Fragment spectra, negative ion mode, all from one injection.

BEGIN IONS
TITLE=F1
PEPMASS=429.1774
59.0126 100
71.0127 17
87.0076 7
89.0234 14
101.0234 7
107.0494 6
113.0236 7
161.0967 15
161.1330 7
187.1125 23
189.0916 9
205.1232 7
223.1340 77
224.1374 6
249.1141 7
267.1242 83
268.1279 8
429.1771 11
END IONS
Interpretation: Mass differences fit C6H10O5 to 267.1242. Tentative formulas, best first: C21H25N4O6-, score 0.09. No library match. CE 27.5.

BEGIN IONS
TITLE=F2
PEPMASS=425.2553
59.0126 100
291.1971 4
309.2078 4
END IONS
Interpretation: Tentative formulas, best first: C24H33N4O3-, score 0.16. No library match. CE 27.5.

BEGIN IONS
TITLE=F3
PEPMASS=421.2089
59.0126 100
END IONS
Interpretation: Tentative formulas, best first: C20H29N4O6-, score 0.25. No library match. CE 27.5.

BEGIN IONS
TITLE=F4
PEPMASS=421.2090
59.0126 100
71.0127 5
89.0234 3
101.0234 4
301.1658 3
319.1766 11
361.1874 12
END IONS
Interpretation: Tentative formulas, best first: C20H29N4O6-, score 0.11. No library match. CE 27.5.

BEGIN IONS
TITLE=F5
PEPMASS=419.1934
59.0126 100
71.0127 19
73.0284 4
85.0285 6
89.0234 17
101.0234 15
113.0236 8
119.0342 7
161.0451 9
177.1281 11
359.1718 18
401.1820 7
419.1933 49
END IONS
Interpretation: Tentative formulas, best first: C21H28FN4O2S-, score 0.77; C20H27N4O6-, score 0.19. If right, neutral C21H29FN4O2S, [M-H]-. If C21H28FN4O2S-: assigned ions: 401.1820 C21H26FN4OS-, 359.1718 C19H24FN4S-, 177.1281 C12H17O-, 161.0451 C7H10FOS-. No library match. CE 27.5.

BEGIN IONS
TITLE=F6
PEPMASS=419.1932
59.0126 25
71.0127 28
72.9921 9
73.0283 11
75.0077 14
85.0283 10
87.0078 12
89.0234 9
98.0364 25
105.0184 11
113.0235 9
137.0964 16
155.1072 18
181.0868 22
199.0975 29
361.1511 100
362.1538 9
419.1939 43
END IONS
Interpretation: Tentative formulas, best first: C21H28FN4O2S-, score 0.75. If right, neutral C21H29FN4O2S, [M-H]-. If C21H28FN4O2S-: fragment formulas: 361.1511 C18H22FN4OS-, 199.0975 C11H16FS-, 98.0364 C3H4N3O-. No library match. CE 27.5.

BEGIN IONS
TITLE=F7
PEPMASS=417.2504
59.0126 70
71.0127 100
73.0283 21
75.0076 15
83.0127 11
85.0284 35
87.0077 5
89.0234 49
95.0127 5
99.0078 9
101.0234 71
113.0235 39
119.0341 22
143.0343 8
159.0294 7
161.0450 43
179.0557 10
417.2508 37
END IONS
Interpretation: Tentative formulas, best first: C22H33N4O4-, score 0.33. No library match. CE 27.5.

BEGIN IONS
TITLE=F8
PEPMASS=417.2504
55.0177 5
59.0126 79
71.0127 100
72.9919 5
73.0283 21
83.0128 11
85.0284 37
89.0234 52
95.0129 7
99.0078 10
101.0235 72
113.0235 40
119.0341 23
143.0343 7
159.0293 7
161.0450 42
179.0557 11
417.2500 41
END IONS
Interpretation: Tentative formulas, best first: C22H33N4O4-, score 0.34. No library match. CE 27.5.

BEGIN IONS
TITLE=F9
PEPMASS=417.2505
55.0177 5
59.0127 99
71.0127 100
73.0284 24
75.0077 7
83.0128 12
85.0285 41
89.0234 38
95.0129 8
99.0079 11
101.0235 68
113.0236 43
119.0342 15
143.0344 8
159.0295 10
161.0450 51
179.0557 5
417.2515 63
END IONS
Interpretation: Tentative formulas, best first: C22H33N4O4-, score 0.33. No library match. CE 27.5.

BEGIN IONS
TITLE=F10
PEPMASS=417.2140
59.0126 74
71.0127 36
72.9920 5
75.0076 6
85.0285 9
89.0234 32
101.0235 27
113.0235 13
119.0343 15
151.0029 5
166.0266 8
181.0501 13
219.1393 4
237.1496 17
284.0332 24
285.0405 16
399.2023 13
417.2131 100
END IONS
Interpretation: Tentative formulas, best first: C21H29N4O5-, score 0.57. If right, neutral C21H30N4O5, [M-H]-. If C21H29N4O5-: fragments: 237.1496 C14H21O3-, 219.1393 C14H19O2-, 166.0266 C6H4N3O3-. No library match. CE 27.5.

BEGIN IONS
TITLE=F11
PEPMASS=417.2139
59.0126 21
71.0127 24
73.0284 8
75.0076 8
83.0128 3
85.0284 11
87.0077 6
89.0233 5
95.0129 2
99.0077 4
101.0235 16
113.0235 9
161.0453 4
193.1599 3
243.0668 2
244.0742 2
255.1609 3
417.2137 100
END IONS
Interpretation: Mass differences fit C6H10O5 to 255.1609. Tentative formulas, best first: C21H29N4O5-, score 0.32. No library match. CE 27.5.

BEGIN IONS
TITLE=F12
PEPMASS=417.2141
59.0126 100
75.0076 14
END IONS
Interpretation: Tentative composition C20H33O9-. CE 27.5.

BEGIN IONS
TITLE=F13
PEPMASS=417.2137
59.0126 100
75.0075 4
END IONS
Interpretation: Tentative composition C20H33O9-. CE 27.5.

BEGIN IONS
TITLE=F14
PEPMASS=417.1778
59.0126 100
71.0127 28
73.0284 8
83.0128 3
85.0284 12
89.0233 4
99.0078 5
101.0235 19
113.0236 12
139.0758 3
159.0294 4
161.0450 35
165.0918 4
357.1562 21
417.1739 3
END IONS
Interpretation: Tentative composition C19H29O10-. The call may need more than this one scan. CE 27.5.

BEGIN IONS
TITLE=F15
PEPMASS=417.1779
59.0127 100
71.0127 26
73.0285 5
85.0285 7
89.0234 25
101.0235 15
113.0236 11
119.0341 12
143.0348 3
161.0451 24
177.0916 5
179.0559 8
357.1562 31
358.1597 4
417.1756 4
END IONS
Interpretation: Tentative composition C19H29O10-. The call may need more than this one scan. CE 27.5.

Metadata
Source given for the study: Causonis japonica
Acquired on: Q Exactive
Data set: Reference metabolome of Causonis japonica, several tissues, redundant spectra removed
